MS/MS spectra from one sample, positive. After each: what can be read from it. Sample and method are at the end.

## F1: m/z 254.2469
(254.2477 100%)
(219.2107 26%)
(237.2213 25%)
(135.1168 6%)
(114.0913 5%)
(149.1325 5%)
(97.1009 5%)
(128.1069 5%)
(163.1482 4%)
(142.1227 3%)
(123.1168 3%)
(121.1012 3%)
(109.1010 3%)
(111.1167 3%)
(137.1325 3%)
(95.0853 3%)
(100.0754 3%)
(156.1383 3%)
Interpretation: A weak lead: FA 16:1 amide, C16H31NO, [M+H]+. Estimated probability 0.56. Retention 1441 s.
Fragment ions: 95.0853 C7H11+; 97.1009 C7H13+; 100.0754 C5H10NO+; 109.1010 C8H13+; 111.1167 C8H15+; 114.0913 C6H12NO+; 121.1012 C9H13+; 123.1168 C9H15+; 128.1069 C7H14NO+; 135.1168 C10H15+; 137.1325 C10H17+; 142.1227 C8H16NO+; 156.1383 C9H18NO+ (C7H14 lost); 219.2107 C16H27+ (H2O + NH3 lost); 237.2213 C16H29O+ (NH3 lost); 254.2477 C16H32NO+ (precursor)

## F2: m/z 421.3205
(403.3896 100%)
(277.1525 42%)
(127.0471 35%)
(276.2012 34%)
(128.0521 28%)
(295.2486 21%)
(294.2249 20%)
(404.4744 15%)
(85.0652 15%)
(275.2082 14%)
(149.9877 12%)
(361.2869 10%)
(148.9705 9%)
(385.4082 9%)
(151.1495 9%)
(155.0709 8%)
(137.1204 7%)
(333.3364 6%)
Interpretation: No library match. No confident formula. Fragments with one fitting formula: 155.0709 C8H11O3+, 85.0652 C5H9O+. Retention 2389 s.

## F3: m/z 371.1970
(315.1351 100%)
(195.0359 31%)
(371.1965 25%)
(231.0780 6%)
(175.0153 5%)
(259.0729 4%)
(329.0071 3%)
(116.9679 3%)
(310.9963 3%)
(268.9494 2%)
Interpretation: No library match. Tentative formulas, best first: C19H32O5P+ (score 0.15, explains 74%). Losses from the precursor: C4H8 to 315.1351. Retention 719 s.

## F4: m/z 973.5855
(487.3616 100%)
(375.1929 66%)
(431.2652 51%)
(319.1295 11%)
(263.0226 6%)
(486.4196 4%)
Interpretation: Ion formula probably C58H87O8P2+. This scan alone may not settle the call. Retention 177 s.

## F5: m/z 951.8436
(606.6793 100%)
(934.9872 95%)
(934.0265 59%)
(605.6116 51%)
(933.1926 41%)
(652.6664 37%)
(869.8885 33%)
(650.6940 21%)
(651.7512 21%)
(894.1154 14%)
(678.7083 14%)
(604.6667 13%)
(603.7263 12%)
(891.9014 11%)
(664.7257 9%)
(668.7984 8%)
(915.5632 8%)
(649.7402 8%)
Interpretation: Ion formula probably C61H111N2O5+. This ion alone may not settle the call. Retention 4300 s.

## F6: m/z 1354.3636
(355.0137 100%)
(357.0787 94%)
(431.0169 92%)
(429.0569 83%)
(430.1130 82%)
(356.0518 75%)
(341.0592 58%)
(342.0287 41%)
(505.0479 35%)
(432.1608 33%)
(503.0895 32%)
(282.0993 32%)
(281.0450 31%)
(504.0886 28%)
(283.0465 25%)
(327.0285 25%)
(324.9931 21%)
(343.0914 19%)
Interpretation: Reads as siloxane background ion. This scan alone may not settle the call. Estimated probability 0.93. Retention 4232 s.

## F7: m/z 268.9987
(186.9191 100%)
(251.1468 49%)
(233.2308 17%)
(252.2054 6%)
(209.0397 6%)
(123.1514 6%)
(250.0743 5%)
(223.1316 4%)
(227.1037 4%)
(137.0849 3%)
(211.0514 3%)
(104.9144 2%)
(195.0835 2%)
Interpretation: Likely salt cluster ion: C6H9O6Na4+. This scan alone may not settle the call. Estimated probability 0.95. Retention 5130 s.

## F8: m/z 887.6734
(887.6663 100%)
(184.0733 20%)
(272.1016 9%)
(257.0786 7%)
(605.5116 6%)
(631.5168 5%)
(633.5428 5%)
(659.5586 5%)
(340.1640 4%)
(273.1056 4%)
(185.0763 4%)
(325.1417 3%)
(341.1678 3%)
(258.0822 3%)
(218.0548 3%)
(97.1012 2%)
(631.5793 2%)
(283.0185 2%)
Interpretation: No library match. No confident formula. Fragments with one fitting formula: 97.1012 C7H13+. Retention 4168 s.

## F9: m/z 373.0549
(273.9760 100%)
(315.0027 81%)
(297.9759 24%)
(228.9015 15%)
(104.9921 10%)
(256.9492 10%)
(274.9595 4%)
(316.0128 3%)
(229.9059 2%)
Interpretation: Reads as inorganic or metal-containing ion. Estimated probability 0.80. Retention 4675 s.

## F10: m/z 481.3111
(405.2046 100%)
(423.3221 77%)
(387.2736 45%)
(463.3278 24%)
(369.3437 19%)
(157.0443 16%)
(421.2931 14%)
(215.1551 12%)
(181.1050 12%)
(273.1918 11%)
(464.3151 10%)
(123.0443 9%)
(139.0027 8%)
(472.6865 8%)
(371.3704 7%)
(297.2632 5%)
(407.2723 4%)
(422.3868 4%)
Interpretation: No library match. No confident formula. Losses from the precursor: C2H4O2 to 421.2931. Fragments with one fitting formula: 123.0443 C7H7O2+. Retention 302 s.

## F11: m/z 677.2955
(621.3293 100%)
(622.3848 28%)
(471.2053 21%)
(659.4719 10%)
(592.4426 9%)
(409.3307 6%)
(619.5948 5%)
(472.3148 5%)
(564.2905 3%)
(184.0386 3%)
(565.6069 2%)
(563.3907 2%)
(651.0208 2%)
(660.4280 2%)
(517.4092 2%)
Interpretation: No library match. Tentative formulas, best first: C35H49O11S+ (score 0.17, explains 42%). Retention 1045 s.

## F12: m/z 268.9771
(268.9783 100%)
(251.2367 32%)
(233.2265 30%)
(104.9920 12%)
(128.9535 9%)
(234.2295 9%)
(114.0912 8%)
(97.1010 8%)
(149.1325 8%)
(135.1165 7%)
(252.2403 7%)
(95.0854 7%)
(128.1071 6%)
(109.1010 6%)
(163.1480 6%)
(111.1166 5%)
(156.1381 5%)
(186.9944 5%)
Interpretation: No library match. No confident formula. Retention 2280 s.

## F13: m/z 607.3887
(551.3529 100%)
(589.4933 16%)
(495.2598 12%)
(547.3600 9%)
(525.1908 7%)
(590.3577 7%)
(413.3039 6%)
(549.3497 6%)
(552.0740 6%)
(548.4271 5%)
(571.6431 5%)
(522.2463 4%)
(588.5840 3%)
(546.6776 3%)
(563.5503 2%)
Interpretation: Ion formula probably C38H56O4P+. This scan alone may not settle the call. Some main peaks are unassigned, so the spectrum may be mixed. Retention 5405 s.

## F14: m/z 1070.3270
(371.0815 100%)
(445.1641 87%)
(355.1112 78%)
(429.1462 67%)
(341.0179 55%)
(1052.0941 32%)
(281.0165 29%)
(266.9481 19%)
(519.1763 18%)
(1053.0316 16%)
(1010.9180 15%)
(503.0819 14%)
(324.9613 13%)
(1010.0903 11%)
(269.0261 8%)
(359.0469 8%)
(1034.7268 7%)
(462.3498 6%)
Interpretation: Reads as siloxane background ion. This scan alone may not settle the call. Estimated probability 0.90. Retention 3881 s.

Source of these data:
Organism or sample type: Homo sapiens
MS platform: LTQ Orbitrap Velos
Material: Calu-3 2B4 cells
Time: 7 hours
Treatment: MERS-CoV delta35 mutant infection
Method: lipidomics, positive mode
Study: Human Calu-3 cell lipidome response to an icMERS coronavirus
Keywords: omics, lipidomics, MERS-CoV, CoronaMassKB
